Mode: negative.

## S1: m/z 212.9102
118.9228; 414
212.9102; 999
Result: Likely inorganic or metal-containing ion. RT 492 s. CE 21.5.

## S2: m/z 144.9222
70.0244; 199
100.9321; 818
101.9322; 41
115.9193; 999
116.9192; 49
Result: Likely inorganic or metal-containing ion. RT 493 s. CE 21.5.

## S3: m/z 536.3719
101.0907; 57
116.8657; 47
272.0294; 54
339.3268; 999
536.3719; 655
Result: A weak lead: LPE 22:0, C27H56NO7P, [M-H]-. RT 493 s. CE 21.5.
Fragment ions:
- m/z 339.3268 C22H43O2-
- m/z 536.3719 precursor

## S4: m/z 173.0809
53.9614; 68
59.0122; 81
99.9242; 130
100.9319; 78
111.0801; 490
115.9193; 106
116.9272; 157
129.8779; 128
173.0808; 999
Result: Likely inorganic or metal-containing ion. A better scan would help confirm this. RT 494 s. CE 21.5.

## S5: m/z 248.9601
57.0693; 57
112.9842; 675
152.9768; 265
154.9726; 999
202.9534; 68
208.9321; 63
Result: Likely inorganic or metal-containing ion. RT 498 s. CE 21.5.

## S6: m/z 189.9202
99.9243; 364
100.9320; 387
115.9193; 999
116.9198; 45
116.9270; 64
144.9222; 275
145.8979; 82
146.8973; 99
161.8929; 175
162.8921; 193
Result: Likely inorganic or metal-containing ion. RT 498 s. CE 21.5.

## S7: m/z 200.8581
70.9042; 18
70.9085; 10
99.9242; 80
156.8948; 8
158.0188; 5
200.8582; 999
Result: Likely inorganic or metal-containing ion. RT 498 s. CE 21.5.

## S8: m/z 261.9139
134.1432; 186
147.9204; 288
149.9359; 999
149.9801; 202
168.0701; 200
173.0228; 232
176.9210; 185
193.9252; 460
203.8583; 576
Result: Likely inorganic or metal-containing ion. RT 498 s. CE 21.5.

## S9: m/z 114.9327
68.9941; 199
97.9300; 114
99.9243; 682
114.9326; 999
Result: Likely inorganic or metal-containing ion. A better scan would help confirm this. RT 499 s. CE 21.5.

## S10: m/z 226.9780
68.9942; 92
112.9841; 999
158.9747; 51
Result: Likely inorganic or metal-containing ion. A better scan would help confirm this. RT 500 s. CE 21.5.

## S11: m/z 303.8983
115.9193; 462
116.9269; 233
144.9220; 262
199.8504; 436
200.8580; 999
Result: Likely inorganic or metal-containing ion. RT 500 s. CE 21.5.

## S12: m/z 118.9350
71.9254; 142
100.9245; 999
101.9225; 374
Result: Likely inorganic or metal-containing ion. A better scan would help confirm this. The spectrum may be mixed. RT 501 s. CE 21.5.

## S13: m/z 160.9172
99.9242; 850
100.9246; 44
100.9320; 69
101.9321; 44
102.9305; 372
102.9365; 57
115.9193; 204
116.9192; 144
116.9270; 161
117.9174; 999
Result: Likely inorganic or metal-containing ion. The spectrum may be mixed. RT 501 s. CE 21.5.

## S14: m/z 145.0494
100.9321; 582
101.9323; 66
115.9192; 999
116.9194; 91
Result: Likely inorganic or metal-containing ion. The spectrum may be mixed. RT 501 s. CE 21.5.

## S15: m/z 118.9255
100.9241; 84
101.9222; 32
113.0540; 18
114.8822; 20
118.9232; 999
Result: Likely inorganic or metal-containing ion. The spectrum may be mixed. RT 501 s. CE 21.5.

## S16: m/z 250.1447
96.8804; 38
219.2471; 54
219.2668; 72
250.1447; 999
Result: Likely inorganic or metal-containing ion. A better scan would help confirm this. RT 502 s. CE 21.5.

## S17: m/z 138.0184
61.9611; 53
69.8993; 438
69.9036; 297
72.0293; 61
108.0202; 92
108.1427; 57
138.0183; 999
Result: Likely inorganic or metal-containing ion. RT 502 s. CE 21.5.

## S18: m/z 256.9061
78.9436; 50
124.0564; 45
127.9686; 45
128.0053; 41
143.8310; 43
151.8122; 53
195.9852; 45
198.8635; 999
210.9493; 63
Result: Likely inorganic or metal-containing ion. RT 502 s. CE 21.5.

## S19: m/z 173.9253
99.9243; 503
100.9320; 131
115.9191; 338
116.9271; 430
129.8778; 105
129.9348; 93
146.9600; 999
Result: Likely inorganic or metal-containing ion. RT 503 s. CE 21.5.

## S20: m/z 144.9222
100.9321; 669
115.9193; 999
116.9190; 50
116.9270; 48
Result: Likely inorganic or metal-containing ion. RT 503 s. CE 21.5.

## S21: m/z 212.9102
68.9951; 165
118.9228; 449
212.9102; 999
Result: Likely inorganic or metal-containing ion. RT 503 s. CE 21.5.

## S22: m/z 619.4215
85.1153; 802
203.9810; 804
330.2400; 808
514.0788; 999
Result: The ion is C36H59O8-. Much of the strong signal is not assigned to this ion. RT 503 s. CE 21.5.

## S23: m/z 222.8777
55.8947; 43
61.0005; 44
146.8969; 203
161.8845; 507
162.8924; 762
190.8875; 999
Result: Likely inorganic or metal-containing ion. RT 503 s. CE 21.5.

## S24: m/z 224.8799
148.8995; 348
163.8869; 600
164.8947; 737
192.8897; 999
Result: Likely inorganic or metal-containing ion. RT 504 s. CE 21.5.

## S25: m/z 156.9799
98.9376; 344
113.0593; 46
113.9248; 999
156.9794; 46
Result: Likely inorganic or metal-containing ion. RT 504 s. CE 21.5.

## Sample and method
Organism or sample type: Solanum lycopersicum
MS platform: Thermo Q Exactive Plus Orbitrap
Preparation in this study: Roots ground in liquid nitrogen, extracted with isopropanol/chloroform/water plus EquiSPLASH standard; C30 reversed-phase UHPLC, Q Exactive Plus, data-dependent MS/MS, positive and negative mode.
Strain: Moneymaker
Material: roots
Extract: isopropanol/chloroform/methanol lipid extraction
Treatment: hypoxia (48 h waterlogging)
Method: C30 reversed phase, negative mode
Dataset: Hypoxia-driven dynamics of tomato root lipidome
